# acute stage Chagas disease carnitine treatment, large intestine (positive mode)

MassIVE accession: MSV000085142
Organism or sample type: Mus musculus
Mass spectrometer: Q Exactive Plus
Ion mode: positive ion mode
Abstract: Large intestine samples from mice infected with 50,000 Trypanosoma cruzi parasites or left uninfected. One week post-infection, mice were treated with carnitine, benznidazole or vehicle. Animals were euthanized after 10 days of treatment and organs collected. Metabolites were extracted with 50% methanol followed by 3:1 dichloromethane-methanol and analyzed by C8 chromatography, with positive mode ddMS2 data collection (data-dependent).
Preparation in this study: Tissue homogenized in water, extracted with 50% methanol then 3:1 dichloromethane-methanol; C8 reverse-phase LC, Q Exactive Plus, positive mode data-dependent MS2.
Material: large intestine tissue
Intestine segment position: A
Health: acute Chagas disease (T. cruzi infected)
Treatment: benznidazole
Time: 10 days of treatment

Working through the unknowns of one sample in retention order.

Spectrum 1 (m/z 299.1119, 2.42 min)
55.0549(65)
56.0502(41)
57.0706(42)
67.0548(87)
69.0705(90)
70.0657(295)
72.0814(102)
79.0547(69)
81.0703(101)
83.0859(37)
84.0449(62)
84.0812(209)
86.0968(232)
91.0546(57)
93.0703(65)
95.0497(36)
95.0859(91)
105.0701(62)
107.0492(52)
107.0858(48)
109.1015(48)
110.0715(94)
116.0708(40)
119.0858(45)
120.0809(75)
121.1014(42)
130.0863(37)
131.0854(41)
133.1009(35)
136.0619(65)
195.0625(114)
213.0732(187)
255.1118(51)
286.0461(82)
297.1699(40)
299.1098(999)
Low-mass fragments fit 110.0715 C5H8N3+, 95.0859 C7H11+, 86.0968 C5H12N+, 84.0812 C5H10N+, 81.0703 C6H9+, 72.0814 C4H10N+, 70.0657 C4H8N+, 69.0705 C5H9+. Formula candidates: C8H20N4O6P+ 0.09.

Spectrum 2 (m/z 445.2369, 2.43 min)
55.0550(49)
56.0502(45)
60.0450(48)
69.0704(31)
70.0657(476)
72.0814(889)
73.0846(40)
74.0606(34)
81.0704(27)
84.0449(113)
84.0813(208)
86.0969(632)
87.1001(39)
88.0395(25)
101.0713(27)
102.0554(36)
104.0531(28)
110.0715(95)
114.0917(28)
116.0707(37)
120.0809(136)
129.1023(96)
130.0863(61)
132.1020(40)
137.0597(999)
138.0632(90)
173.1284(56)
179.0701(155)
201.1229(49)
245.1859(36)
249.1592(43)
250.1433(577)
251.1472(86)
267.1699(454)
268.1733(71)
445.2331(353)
Low-mass fragments fit 120.0809 C8H10N+, 110.0715 C5H8N3+, 86.0969 C5H12N+, 84.0813 C5H10N+, 84.0449 C4H6NO+, 72.0814 C4H10N+, 70.0657 C4H8N+. Formula candidates: C21H37N2O6S+ 0.49.

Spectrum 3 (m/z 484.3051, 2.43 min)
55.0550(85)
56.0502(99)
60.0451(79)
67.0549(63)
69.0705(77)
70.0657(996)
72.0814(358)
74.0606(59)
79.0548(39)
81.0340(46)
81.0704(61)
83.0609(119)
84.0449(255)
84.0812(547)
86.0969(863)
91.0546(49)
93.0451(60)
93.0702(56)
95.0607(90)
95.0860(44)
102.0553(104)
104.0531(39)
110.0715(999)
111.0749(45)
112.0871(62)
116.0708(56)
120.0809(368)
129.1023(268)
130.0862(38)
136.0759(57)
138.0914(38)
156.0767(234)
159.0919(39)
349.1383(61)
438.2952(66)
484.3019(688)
Low-mass fragments fit 156.0767 C6H10N3O2+, 120.0809 C8H10N+, 110.0715 C5H8N3+, 86.0969 C5H12N+, 84.0812 C5H10N+, 84.0449 C4H6NO+, 72.0814 C4H10N+, 70.0657 C4H8N+.

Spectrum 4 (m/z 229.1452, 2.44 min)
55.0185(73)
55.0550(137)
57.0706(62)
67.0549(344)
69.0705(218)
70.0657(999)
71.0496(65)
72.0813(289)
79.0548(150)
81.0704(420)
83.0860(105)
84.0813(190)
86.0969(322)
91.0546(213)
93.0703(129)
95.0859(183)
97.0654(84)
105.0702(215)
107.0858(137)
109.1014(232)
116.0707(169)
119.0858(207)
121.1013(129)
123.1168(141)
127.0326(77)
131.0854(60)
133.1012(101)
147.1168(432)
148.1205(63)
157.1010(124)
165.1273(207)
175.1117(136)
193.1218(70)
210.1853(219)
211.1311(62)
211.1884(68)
Low-mass fragments fit 109.1014 C8H13+, 86.0969 C5H12N+, 84.0813 C5H10N+, 81.0704 C6H9+, 72.0813 C4H10N+, 70.0657 C4H8N+, 69.0705 C5H9+, 67.0549 C5H7+. Formula candidates: C13H17N4+ 0.83. The first would be C13H16N4 as [M+H]+.

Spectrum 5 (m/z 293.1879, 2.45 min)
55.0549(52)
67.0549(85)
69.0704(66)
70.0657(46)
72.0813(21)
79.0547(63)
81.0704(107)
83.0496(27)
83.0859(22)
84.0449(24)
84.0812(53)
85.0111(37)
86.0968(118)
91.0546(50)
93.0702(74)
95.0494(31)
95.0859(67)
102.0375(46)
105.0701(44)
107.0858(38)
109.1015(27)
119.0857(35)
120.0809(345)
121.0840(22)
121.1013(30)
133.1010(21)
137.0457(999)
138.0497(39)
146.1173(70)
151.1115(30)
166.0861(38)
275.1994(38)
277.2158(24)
Low-mass fragments fit 120.0809 C8H10N+, 95.0859 C7H11+, 93.0702 C7H9+, 86.0968 C5H12N+, 81.0704 C6H9+, 79.0547 C6H7+, 69.0704 C5H9+, 67.0549 C5H7+.

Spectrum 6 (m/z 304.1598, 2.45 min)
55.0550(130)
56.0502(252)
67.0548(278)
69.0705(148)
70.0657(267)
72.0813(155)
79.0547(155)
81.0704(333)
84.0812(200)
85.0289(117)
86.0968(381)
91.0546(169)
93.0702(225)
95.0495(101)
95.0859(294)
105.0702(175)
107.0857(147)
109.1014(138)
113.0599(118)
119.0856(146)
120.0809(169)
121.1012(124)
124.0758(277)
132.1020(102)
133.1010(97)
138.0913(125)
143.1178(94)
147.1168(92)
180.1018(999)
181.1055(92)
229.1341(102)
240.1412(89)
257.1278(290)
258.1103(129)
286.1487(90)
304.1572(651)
Low-mass fragments fit 95.0859 C7H11+, 93.0702 C7H9+, 86.0968 C5H12N+, 84.0812 C5H10N+, 81.0704 C6H9+, 70.0657 C4H8N+, 67.0548 C5H7+, 56.0502 C3H6N+.

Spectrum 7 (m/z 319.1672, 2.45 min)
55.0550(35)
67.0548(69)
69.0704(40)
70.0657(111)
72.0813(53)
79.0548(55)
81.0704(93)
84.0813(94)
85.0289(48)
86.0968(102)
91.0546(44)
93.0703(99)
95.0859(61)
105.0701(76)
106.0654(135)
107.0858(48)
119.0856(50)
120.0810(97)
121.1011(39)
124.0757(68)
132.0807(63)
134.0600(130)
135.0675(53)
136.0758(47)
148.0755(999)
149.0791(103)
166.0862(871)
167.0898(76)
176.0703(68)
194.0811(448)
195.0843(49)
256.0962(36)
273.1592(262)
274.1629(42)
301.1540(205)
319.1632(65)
Ion C17H23N2O4+, likely [M+H]+ of C17H22N2O4; structure open. Confidence 0.88.

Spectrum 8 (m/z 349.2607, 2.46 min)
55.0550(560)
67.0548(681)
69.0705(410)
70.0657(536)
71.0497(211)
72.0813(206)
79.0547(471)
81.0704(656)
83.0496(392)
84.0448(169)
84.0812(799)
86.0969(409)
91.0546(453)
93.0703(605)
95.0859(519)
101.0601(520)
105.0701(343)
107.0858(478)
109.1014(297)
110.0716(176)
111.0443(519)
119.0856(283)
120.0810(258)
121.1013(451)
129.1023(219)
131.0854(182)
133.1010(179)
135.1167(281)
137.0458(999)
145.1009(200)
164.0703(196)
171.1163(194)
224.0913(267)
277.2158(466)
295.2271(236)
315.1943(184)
Low-mass fragments fit 111.0443 C6H7O2+, 101.0601 C5H9O2+, 93.0703 C7H9+, 84.0812 C5H10N+, 81.0704 C6H9+, 70.0657 C4H8N+, 67.0548 C5H7+, 55.0550 C4H7+.

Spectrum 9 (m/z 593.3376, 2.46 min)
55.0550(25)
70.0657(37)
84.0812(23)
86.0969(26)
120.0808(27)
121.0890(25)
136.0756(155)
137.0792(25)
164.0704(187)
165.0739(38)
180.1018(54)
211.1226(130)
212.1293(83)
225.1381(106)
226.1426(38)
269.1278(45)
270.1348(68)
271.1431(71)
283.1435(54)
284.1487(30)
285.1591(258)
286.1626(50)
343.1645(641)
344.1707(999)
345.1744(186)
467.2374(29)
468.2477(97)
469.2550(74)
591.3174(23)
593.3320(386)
Ion C33H45N4O6+, likely [M+H]+ of C33H44N4O6; structure open. Confidence 0.81.
Possible structures for C33H44N4O6 [M+H]+ (probability): CCC1=C(C)C(=O)NC1CC1=NC(=Cc2[nH]c(CC3NC(=O)C(CC)C3C)c(C)c2CCC(=O)O)C(CCC(=O)O)=C1C (in silico) (0.12); CCC=C(C)C(Cc1[nH]c(C=C2N=C(CC3NC(=O)C(C)=C3CC)C(C)=C2CCC(=O)O)c(CCC(=O)O)c1C)NC=O (0.04); none of these (0.84)

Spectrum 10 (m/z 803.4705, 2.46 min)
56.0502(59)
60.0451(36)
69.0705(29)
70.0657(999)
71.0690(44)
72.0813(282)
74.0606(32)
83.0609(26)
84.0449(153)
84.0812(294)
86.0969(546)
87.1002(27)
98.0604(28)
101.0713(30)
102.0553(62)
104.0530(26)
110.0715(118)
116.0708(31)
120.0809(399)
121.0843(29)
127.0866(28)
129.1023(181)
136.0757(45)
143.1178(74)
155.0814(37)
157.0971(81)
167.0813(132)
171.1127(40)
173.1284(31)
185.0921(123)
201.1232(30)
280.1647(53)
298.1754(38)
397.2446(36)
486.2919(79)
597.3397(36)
Low-mass fragments fit 120.0809 C8H10N+, 110.0715 C5H8N3+, 102.0553 C4H8NO2+, 86.0969 C5H12N+, 84.0812 C5H10N+, 84.0449 C4H6NO+, 72.0813 C4H10N+, 70.0657 C4H8N+.

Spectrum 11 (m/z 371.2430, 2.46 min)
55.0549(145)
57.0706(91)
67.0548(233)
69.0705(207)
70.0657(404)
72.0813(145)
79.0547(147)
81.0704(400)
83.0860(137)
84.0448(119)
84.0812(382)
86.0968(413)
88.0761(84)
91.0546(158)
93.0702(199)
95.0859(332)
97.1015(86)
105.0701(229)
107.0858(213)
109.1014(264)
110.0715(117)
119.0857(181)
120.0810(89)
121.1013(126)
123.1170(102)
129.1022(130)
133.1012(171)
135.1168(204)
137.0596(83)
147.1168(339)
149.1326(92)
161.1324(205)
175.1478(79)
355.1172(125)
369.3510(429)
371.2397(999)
Low-mass fragments fit 147.1168 C11H15+, 109.1014 C8H13+, 95.0859 C7H11+, 86.0968 C5H12N+, 84.0812 C5H10N+, 81.0704 C6H9+, 70.0657 C4H8N+, 67.0548 C5H7+.

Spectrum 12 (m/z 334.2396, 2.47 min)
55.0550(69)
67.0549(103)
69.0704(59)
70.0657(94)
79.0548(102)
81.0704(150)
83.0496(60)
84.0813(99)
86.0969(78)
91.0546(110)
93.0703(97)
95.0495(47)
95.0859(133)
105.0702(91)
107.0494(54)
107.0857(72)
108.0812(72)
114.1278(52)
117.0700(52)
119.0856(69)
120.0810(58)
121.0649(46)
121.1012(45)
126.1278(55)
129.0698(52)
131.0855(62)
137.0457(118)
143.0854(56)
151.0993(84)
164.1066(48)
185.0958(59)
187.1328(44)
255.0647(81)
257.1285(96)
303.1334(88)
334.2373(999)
Best ion formula, uncertain: C20H32NO3+. Confidence 0.70.

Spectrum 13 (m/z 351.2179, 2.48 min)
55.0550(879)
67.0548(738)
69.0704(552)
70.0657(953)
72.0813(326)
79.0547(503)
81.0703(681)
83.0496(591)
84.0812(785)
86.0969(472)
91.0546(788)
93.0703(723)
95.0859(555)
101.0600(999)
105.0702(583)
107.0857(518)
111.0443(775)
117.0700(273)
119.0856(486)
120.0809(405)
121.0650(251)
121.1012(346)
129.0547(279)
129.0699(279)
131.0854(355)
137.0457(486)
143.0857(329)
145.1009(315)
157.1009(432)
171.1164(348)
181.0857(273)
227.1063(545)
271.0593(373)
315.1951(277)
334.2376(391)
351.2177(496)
Low-mass fragments fit 111.0443 C6H7O2+, 101.0600 C5H9O2+, 93.0703 C7H9+, 91.0546 C7H7+, 84.0812 C5H10N+, 70.0657 C4H8N+, 67.0548 C5H7+, 55.0550 C4H7+.

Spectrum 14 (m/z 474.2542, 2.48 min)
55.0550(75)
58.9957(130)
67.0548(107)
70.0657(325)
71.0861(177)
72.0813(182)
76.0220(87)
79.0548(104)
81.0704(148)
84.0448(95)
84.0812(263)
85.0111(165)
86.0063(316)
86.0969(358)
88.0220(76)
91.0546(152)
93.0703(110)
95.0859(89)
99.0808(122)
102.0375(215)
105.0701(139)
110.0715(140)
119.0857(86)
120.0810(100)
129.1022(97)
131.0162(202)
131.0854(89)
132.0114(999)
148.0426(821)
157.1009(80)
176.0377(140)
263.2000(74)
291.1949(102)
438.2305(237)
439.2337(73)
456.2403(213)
Ion C23H40NO7S+, likely [M+H]+ of C23H39NO7S; structure open. Confidence 0.72.

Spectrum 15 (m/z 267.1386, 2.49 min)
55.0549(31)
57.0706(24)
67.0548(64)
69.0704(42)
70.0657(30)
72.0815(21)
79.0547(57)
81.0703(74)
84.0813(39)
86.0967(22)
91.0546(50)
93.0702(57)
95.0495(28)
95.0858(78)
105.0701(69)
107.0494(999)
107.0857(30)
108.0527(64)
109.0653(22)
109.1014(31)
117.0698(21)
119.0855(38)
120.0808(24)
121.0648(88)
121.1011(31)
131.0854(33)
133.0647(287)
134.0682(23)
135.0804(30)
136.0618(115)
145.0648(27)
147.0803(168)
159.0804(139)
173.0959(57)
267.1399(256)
Ion C18H19O2+, likely [M+H]+ of C18H18O2; structure open. Confidence 0.75.
Possible structures for C18H18O2 [M+H]+ (probability): 4b,5,6,10b,11,12-hexahydrochrysene-2,8-diol, Oc1ccc2c(c1)CCC1c3ccc(O)cc3CCC21 (0.08); Oc1ccc2c(c1)CCC1(C2)Cc2ccc(O)cc2C1 (0.05); Oc1ccc2c(c1)CC1(CC2)Cc2ccc(O)cc2C1 (0.04); none of these (0.83)

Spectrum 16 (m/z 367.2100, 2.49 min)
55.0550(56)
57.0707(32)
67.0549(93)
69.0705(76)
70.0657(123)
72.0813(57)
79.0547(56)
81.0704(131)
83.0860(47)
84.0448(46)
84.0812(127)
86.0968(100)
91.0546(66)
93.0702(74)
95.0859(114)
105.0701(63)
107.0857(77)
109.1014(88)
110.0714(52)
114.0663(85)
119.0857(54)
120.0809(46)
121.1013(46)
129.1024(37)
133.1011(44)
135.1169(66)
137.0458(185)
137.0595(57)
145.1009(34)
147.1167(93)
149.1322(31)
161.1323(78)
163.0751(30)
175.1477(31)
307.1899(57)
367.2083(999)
Precursor loses C2H4O2 to 307.1899. Low-mass fragments fit 147.1167 C11H15+, 109.1014 C8H13+, 95.0859 C7H11+, 86.0968 C5H12N+, 84.0812 C5H10N+, 81.0704 C6H9+, 70.0657 C4H8N+, 67.0549 C5H7+. Formula candidates: C16H27N6O4+ 0.33.
